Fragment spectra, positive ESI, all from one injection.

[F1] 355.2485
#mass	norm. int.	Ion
337.2373	999	C20H33O4+ loss of H2O
291.1958	238	C18H27O3+ loss of C2H8O2
239.1281	233	C13H19O4+
137.0962	201	C9H13O+
125.0962	306	C8H13O+
119.0856	250	C9H11+
109.1013	639	C8H13+
107.0856	250	C8H11+
97.1013	315	C7H13+
95.0856	409	C7H11+
93.0700	310	C7H9+
91.0543	229	C7H7+
81.0701	428	C6H9+
79.0544	233	C6H7+
Interpretation: A weak lead: FA 18:3;O3 ethyl ester, C20H34O5, [M+H]+. Observed at 11.6 min.

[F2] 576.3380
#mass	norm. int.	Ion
439.2331	191
321.2423	999	C20H33O3+
293.2104	256	C18H29O3+
275.2003	444	C18H27O2+
177.1275	224	C12H17O+
151.1118	559	C10H15O+
137.0961	180	C9H13O+
119.0856	126	C9H11+
109.1012	188	C8H13+
99.0806	110	C6H11O+
95.0856	241	C7H11+
93.0700	121	C7H9+
91.0543	101	C7H7+
81.0701	118	C6H9+
Interpretation: Best ion formula, uncertain: C28H50NO11+. This ion alone may not settle the call. Observed at 12.3 min.

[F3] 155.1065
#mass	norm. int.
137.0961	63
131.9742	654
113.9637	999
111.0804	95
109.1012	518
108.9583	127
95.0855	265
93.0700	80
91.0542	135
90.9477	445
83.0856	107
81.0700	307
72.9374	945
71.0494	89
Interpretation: Ion C9H15O2+, likely [M+H]+ of C9H14O2; structure open. Much of the strong signal is not assigned to this ion. Observed at 11.4 min.

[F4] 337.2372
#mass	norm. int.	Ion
337.2366	536	C20H33O4+ precursor
291.1953	985	C18H27O3+ loss of C2H6O
273.1847	284	C18H25O2+ loss of C2H8O2
263.2007	280	C17H27O2+ loss of C3H6O2
179.1068	495	C11H15O2+
165.0912	471	C10H13O2+
109.1013	999	C8H13+
107.0856	379	C8H11+
99.0805	348	C6H11O+
95.0856	424	C7H11+
93.0699	436	C7H9+
81.0700	535	C6H9+
79.0544	323	C6H7+
71.0858	376	C5H11+
Interpretation: A weak lead: FA 18:4;O2 ethyl ester, C20H32O4, [M+H]+. Observed at 12.3 min.

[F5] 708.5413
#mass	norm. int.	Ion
528.4774	210	C35H62NO2+
510.4673	370	C35H60NO+
482.4721	135	C34H60N+
276.2683	999	C19H34N+
259.2418	147	C19H31+
252.2322	345	C16H30NO+
133.1012	113	C10H13+
119.0856	121	C9H11+
108.0809	120	C7H10N+
105.0700	152	C8H9+
95.0856	215	C7H11+
83.0857	141	C6H11+
81.0700	229	C6H9+
79.0544	132	C6H7+
Interpretation: A weak lead: HexCer 35:4;O2, C41H73NO8, [M+H]+. Observed at 11.6 min.

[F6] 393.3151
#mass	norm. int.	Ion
393.3153	999	C28H41O+ precursor
269.1898	45	C19H25O+
268.1818	699	C19H24O+•
267.1740	55	C19H23O+
253.1588	154	C18H21O+
224.1562	53
211.1484	37	C16H19+
209.1328	48	C16H17+
183.1167	53	C14H15+
109.1012	88	C8H13+
97.0648	40	C6H9O+
95.0855	57	C7H11+
83.0856	96	C6H11+
81.0700	67	C6H9+
Interpretation: Tentatively Ergosta-4,6,8(14),22-tetraen-3-one, CC(C)C(C)C=CC(C)C1CCC2=C3C=CC4=CC(=O)CCC4(C)C3CCC21C (C28H40O, [M+H]+). Observed at 11.4 min.
Structure candidates for C28H40O [M+H]+, most likely first: Ergosta-4,6,8(14),22-tetraen-3-one, CC(C)C(C)C=CC(C)C1CCC2=C3C=CC4=CC(=O)CCC4(C)C3CCC21C (0.64); none of these (0.36)

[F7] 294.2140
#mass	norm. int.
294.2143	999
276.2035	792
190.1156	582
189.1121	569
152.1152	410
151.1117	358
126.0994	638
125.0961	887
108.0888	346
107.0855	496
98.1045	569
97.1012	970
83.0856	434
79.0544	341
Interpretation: Ion formula C18H29O3+; adduct and structure open. The selected precursor is its M+1 isotope peak. Observed at 11.4 min.

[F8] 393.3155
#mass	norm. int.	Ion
393.3153	999	C28H41O+ precursor
269.1898	48	C19H25O+
268.1819	662	C19H24O+•
267.1740	53	C19H23O+
253.1585	143	C18H21O+
224.1561	47
209.1325	45	C16H17+
197.1326	38	C15H17+
183.1170	48	C14H15+
109.1012	73	C8H13+
97.0649	35	C6H9O+
95.0855	54	C7H11+
83.0857	84	C6H11+
81.0701	58	C6H9+
Interpretation: Tentatively Ergosta-4,6,8(14),22-tetraen-3-one, CC(C)C(C)C=CC(C)C1CCC2=C3C=CC4=CC(=O)CCC4(C)C3CCC21C (C28H40O, [M+H]+). Observed at 11.9 min.
Structure candidates for C28H40O [M+H]+, most likely first: Ergosta-4,6,8(14),22-tetraen-3-one, CC(C)C(C)C=CC(C)C1CCC2=C3C=CC4=CC(=O)CCC4(C)C3CCC21C (0.64); none of these (0.36)

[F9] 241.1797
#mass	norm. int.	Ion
195.1381	248	C12H19O2+ loss of C2H6O
177.1275	186	C12H17O+ loss of C2H8O2
159.1169	337	C12H15+ loss of C2H10O3
149.1326	727	C11H17+ loss of C3H8O3
135.1169	234	C10H15+
131.0856	179	C10H11+
121.1012	244	C9H13+
107.0856	355	C8H11+
95.0855	312	C7H11+
93.0700	768	C7H9+
91.0542	185	C7H7+
85.0649	200	C5H9O+
81.0701	999	C6H9+
79.0544	292	C6H7+
Interpretation: A weak lead: FA 12:2;O ethyl ester, C14H24O3, [M+H]+. Observed at 12.0 min.

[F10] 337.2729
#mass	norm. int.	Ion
337.2737	999	C21H37O3+ precursor
291.1958	615
273.1848	761
255.1745	356
133.1013	385	C10H13+
121.1013	376	C9H13+
113.0598	616	C6H9O2+
107.0856	512	C8H11+
105.0700	434	C8H9+
95.0856	620	C7H11+
93.0700	762	C7H9+
91.0543	392	C7H7+
81.0701	918	C6H9+
79.0545	485	C6H7+
Interpretation: Best ion formula, uncertain: C21H37O3+. Observed at 12.1 min.

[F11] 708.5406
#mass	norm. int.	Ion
528.4772	204	C35H62NO2+
510.4670	400	C35H60NO+
482.4722	133	C34H60N+
276.2682	999	C19H34N+
259.2418	157	C19H31+
252.2321	350	C16H30NO+
119.0855	129	C9H11+
108.0807	124	C7H10N+
105.0699	160	C8H9+
95.0855	215	C7H11+
93.0699	120	C7H9+
83.0856	124	C6H11+
81.0700	195	C6H9+
79.0544	126	C6H7+
Interpretation: A weak lead: HexCer 35:4;O2, C41H73NO8, [M+H]+. Observed at 11.2 min.

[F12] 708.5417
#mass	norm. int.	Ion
528.4777	237	C35H62NO2+
510.4671	397	C35H60NO+
482.4724	158	C34H60N+
276.2683	999	C19H34N+
259.2419	158	C19H31+
252.2321	406	C16H30NO+
119.0856	135	C9H11+
109.1012	121	C8H13+
108.0808	132	C7H10N+
105.0699	164	C8H9+
95.0856	246	C7H11+
83.0857	149	C6H11+
81.0701	249	C6H9+
79.0545	143	C6H7+
Interpretation: A weak lead: HexCer 35:4;O2, C41H73NO8, [M+H]+. Observed at 12.0 min.

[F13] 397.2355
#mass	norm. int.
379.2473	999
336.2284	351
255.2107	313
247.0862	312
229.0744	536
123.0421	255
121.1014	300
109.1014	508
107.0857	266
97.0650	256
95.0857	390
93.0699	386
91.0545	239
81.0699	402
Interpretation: By mass alone: 121.1014 C9H13+, 109.1014 C8H13+, 107.0857 C8H11+, 97.0650 C6H9O+, 95.0857 C7H11+, 93.0699 C7H9+, 91.0545 C7H7+, 81.0699 C6H9+. No formula scored well. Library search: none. Observed at 11.1 min.

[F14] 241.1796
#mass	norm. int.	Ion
195.1378	300	C12H19O2+ loss of C2H6O
159.1168	370	C12H15+ loss of C2H10O3
149.1326	668	C11H17+ loss of C3H8O3
135.1168	278	C10H15+
133.1013	226
121.1012	240	C9H13+
107.0855	371	C8H11+
97.0649	183	C6H9O+
95.0856	304	C7H11+
93.0699	717	C7H9+
91.0543	216	C7H7+
85.0649	186	C5H9O+
81.0700	999	C6H9+
79.0544	277	C6H7+
Interpretation: A weak lead: FA 12:2;O ethyl ester, C14H24O3, [M+H]+. Observed at 11.2 min.

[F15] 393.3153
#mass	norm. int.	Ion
393.3146	999	C28H41O+ precursor
269.1900	50	C19H25O+
268.1820	636	C19H24O+•
267.1740	61	C19H23O+
253.1587	139	C18H21O+
224.1561	53
209.1324	40	C16H17+
197.1327	32	C15H17+
183.1165	37	C14H15+
109.1012	70	C8H13+
97.0649	37	C6H9O+
95.0856	46	C7H11+
83.0857	85	C6H11+
81.0701	54	C6H9+
Interpretation: Tentatively Ergosta-4,6,8(14),22-tetraen-3-one, CC(C)C(C)C=CC(C)C1CCC2=C3C=CC4=CC(=O)CCC4(C)C3CCC21C (C28H40O, [M+H]+). Observed at 11.5 min.
Structure candidates for C28H40O [M+H]+, most likely first: Ergosta-4,6,8(14),22-tetraen-3-one, CC(C)C(C)C=CC(C)C1CCC2=C3C=CC4=CC(=O)CCC4(C)C3CCC21C (0.64); none of these (0.36)

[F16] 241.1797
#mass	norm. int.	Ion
177.1273	135	C12H17O+ loss of C2H8O2
159.1168	304	C12H15+ loss of C2H10O3
149.1325	174	C11H17+ loss of C3H8O3
135.1167	250	C10H15+
133.1011	110
131.0854	131	C10H11+
117.0698	120	C9H9+
107.0855	131	C8H11+
95.0855	240	C7H11+
93.0699	351	C7H9+
85.0648	104	C5H9O+
81.0700	462	C6H9+
79.0543	123	C6H7+
71.0494	999	C4H7O+
Interpretation: Ion C14H25O3+, likely [M+H]+ of C14H24O3; structure open. Observed at 11.3 min.
Structure candidates for C14H24O3 [M+H]+, most likely first: methyl 12-methoxydodeca-9,11-dienoate, COC=CC=CCCCCCCCC(=O)OC (0.21); none of these (0.79)

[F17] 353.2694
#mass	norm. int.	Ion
335.2406	999
275.2003	181	C18H27O2+ loss of C3H10O2
183.1575	198
182.1543	151
126.0995	146
125.0962	256	C8H13O+
107.0856	196	C8H11+
98.1045	165
97.1012	334	C7H13+
95.0856	188	C7H11+
93.0700	146	C7H9+
83.0857	162	C6H11+
81.0700	212	C6H9+
79.0544	168	C6H7+
Interpretation: Best ion formula, uncertain: C21H37O4+. Observed at 11.7 min.

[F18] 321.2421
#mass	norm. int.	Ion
321.2420	291	C20H33O3+ precursor
275.2001	999	C18H27O2+ loss of C2H6O
151.1118	348	C10H15O+
147.1168	182	C11H15+
133.1012	219	C10H13+
119.0855	271	C9H11+
107.0855	290	C8H11+
105.0699	296	C8H9+
95.0855	293	C7H11+
95.0492	202	C6H7O+
93.0698	302	C7H9+
91.0542	240	C7H7+
81.0700	452	C6H9+
79.0544	271	C6H7+
Interpretation: A weak lead: FA 18:4;O ethyl ester, C20H32O3, [M+H]+. Observed at 11.0 min.

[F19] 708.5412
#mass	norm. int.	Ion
528.4777	228	C35H62NO2+
510.4671	381	C35H60NO+
482.4720	135	C34H60N+
276.2683	999	C19H34N+
259.2420	156	C19H31+
252.2322	363	C16H30NO+
133.1012	125	C10H13+
119.0856	125	C9H11+
108.0808	121	C7H10N+
105.0699	149	C8H9+
95.0856	214	C7H11+
93.0700	121	C7H9+
81.0701	207	C6H9+
79.0545	130	C6H7+
Interpretation: A weak lead: HexCer 35:4;O2, C41H73NO8, [M+H]+. Observed at 11.5 min.

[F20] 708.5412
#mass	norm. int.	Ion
528.4770	230	C35H62NO2+
510.4665	404	C35H60NO+
482.4716	152	C34H60N+
276.2681	999	C19H34N+
259.2417	163	C19H31+
252.2320	395	C16H30NO+
133.1012	125	C10H13+
119.0855	126	C9H11+
108.0807	127	C7H10N+
105.0698	156	C8H9+
95.0855	219	C7H11+
83.0856	129	C6H11+
81.0700	212	C6H9+
79.0543	129	C6H7+
Interpretation: A weak lead: HexCer 35:4;O2, C41H73NO8, [M+H]+. Observed at 11.3 min.

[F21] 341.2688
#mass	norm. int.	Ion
323.2578	88	C20H35O3+ loss of H2O
295.2262	999	C18H31O3+ loss of C2H6O
277.2159	651	C18H29O2+ loss of C2H8O2
151.1119	163	C10H15O+
137.0960	62	C9H13O+
121.1011	66	C9H13+
109.1013	87	C8H13+
99.0805	96	C6H11O+
95.0855	124	C7H11+
95.0492	96	C6H7O+
93.0699	140	C7H9+
81.0700	115	C6H9+
79.0544	83	C6H7+
71.0858	116	C5H11+
Interpretation: A weak lead: FA 18:2;O2 ethyl ester, C20H36O4, [M+H]+. Observed at 12.6 min.

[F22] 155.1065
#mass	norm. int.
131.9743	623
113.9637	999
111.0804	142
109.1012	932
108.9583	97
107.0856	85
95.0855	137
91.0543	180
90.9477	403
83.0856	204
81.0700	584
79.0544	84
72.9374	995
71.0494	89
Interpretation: Ion C9H15O2+, likely [M+H]+ of C9H14O2; structure open. Much of the strong signal is not assigned to this ion. Observed at 11.1 min.

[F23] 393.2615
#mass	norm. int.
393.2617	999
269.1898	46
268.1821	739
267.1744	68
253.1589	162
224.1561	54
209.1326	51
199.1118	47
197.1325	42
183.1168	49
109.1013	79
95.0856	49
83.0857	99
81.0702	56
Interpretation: By mass alone: 109.1013 C8H13+, 95.0856 C7H11+, 83.0857 C6H11+, 81.0702 C6H9+. No formula scored well. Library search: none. Observed at 11.6 min.

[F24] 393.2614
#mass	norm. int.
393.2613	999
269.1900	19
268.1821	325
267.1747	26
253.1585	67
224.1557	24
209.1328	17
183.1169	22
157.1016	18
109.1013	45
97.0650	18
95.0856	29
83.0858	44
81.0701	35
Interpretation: Best ion formula, uncertain: C21H38NaO5+. This ion alone may not settle the call. Observed at 12.2 min.

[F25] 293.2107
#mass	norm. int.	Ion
293.2107	551	C18H29O3+ precursor
275.2004	999	C18H27O2+ loss of H2O
151.1119	627	C10H15O+
149.0963	891	C10H13O+
125.0962	504	C8H13O+
107.0856	702	C8H11+
107.0493	350	C7H7O+
105.0700	333	C8H9+
97.1012	318	C7H13+
95.0856	256	C7H11+
93.0700	401	C7H9+
91.0543	260	C7H7+
81.0701	340	C6H9+
79.0545	605	C6H7+
Interpretation: A weak lead: FA 18:4;O, C18H28O3, [M+H]+. Observed at 12.1 min.

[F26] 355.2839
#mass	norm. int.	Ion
337.2374	999
291.1953	299
263.2368	294	C18H31O+ loss of C3H8O3
245.2263	300	C18H29+
239.1278	306
125.0961	348	C8H13O+
119.0855	312	C9H11+
109.1012	727	C8H13+
107.0855	301	C8H11+
97.1012	357	C7H13+
95.0855	614	C7H11+
93.0699	356	C7H9+
81.0700	571	C6H9+
79.0544	286	C6H7+
Interpretation: Ion formula C21H39O4+; adduct and structure open. Observed at 11.8 min.

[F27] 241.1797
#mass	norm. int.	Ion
195.1381	279	C12H19O2+ loss of C2H6O
177.1276	248	C12H17O+ loss of C2H8O2
159.1169	439	C12H15+ loss of C2H10O3
149.1326	614	C11H17+ loss of C3H8O3
135.1168	320	C10H15+
133.1012	204
107.0856	395	C8H11+
95.0855	390	C7H11+
93.0699	694	C7H9+
91.0542	201	C7H7+
85.0649	223	C5H9O+
81.0700	999	C6H9+
79.0544	352	C6H7+
71.0494	446	C4H7O+
Interpretation: A weak lead: FA 12:2;O ethyl ester, C14H24O3, [M+H]+. Observed at 11.8 min.

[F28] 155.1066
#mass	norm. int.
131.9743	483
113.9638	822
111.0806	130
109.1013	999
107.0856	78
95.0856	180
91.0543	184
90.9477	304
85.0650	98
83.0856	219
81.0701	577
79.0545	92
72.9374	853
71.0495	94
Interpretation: Ion C9H15O2+, likely [M+H]+ of C9H14O2; structure open. Much of the strong signal is not assigned to this ion. Observed at 12.4 min.

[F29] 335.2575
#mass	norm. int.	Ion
335.2580	999	C21H35O3+ precursor
289.1795	516
275.2005	302	C18H27O2+ loss of C3H8O
133.1012	190	C10H13+
119.0857	294	C9H11+
109.0648	245	C7H9O+
107.0855	244	C8H11+
107.0492	210	C7H7O+
105.0700	244	C8H9+
95.0855	252	C7H11+
93.0700	327	C7H9+
91.0543	291	C7H7+
81.0700	444	C6H9+
79.0544	249	C6H7+
Interpretation: Ion formula C21H35O3+; adduct and structure open. Observed at 11.8 min.

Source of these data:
Source: Solanum lycopersicum
Mass spectrometer: Q Exactive
Material: Roots
Method: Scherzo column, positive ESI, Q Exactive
Extract: methanol-water (1:1)
Data set: Tomato Endophyte Positive Mode
MassIVE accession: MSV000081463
